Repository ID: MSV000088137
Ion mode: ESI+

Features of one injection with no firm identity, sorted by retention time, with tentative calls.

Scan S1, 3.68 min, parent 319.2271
dominant (>70%): 301.1545 | minor (10-30%): 301.2160 [C20H29O2+ (loss of H2O)] 189.1641 [C14H21+] 107.0858 [C8H11+] 133.1014 [C10H13+] 99.0440 [C5H7O2+] 302.1581 121.1013 [C9H13+] 95.0855 [C7H11+] 81.0700 [C6H9+]
Assignment: Composition C20H31O3+; not identified further.

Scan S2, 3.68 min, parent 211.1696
dominant (>70%): 149.0599 | major (30-70%): 105.0336 135.1171 [C10H15+ (loss of C3H8O2)] 99.0441 [C5H7O2+] | minor (10-30%): 133.1014 [C10H13+ (loss of C3H10O2)] 175.1483 [C13H19+ (loss of 2 H2O)] 119.0857 151.1120 [C10H15O+ (loss of C3H8O)] 147.1171 [C11H15+ (loss of C2H8O2)] 95.0855 [C7H11+]
Assignment: Likely formula C13H22O2 ([M+H]+, ion C13H23O2+).

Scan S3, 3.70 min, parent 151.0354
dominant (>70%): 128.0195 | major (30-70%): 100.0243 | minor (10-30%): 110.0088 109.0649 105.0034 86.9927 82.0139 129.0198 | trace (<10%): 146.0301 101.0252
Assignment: Probably not a sample metabolite as such: magnesium adduct ion, MgC5H7N2O2+.

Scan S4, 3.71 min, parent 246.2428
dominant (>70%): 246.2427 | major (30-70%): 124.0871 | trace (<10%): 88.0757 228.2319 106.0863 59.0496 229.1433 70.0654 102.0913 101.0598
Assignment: Composition C14H32NO2+; not identified further.

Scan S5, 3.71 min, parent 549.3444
dominant (>70%): 300.1830 [C18H24N2O2+•] | major (30-70%): 299.1755 [C18H23N2O2+] | minor (10-30%): 301.1864 | trace (<10%): 549.3421 [precursor] 425.2671 133.0860 180.1022 109.1012 448.0457 456.3875
Assignment: Likely formula C32H44N4O4 ([M+H]+, ion C32H45N4O4+). Likely class: Tetrapyrroles and derivatives. This scan alone may not settle the call.

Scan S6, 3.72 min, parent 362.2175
dominant (>70%): 157.0860 [C8H13O3+] | major (30-70%): 90.9766 | minor (10-30%): 111.0805 [C7H11O+] 158.9640 293.2113 275.2007 97.0648 [C6H9O+] 139.0757 [C8H11O2+] 121.1015 [C9H13+] 95.0856 [C7H11+]
Assignment: Tentative composition C17H32NO7+.
Ranked candidates for C17H28O7 [M+NH4]+: 0.32 Monic acid A, CC(=CC(=O)O)CC1OCC(CC2OC2C(C)C(C)O)C(O)C1O; 0.08 Ficiolide I, COC(=O)C=CC(O)CCC(C)OC(=O)C=CC(O)CCC(C)O; 0.05 C=C(C)C(OC(C)OC(C)OC(=O)OC(C)(C)C)C1(C(=C)C)OO1; 0.55 none of these

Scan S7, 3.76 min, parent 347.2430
dominant (>70%): 293.2111 [C18H29O3+ (loss of 3 H2O)] | major (30-70%): 275.2006 [C18H27O2+ (loss of H8O4)] | minor (10-30%): 81.0700 [C6H9+] 294.2145 109.1013 [C8H13+] 276.2040 95.0855 [C7H11+] 121.1014 [C9H13+] 93.0699 [C7H9+] 67.0546 [C5H7+]
Assignment: Likely formula C18H34O6 ([M+H]+, ion C18H35O6+). Likely class: Fatty Acyls.
Ranked candidates for C18H34O6 [M+H]+: 0.30 Phloionic acid, O=C(O)CCCCCCCC(O)C(O)CCCCCCCC(=O)O; 0.70 none of these

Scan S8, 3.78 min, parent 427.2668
dominant (>70%): 427.2666 [precursor] | minor (10-30%): 59.0496 [C3H7O+] | trace (<10%): 127.0754 [C7H11O2+] 99.0439 [C5H7O2+] 107.0855 [C8H11+] 83.0493 [C5H7O+] 133.1016 [C10H13+] 143.1070 [C8H15O2+] 159.1165 [C12H15+] 55.0547 [C4H7+]
Assignment: Likely the lipid MG 18:1;O3 (C21H40O7, [M+Na]+). Another ion of the same compound would help confirm this.
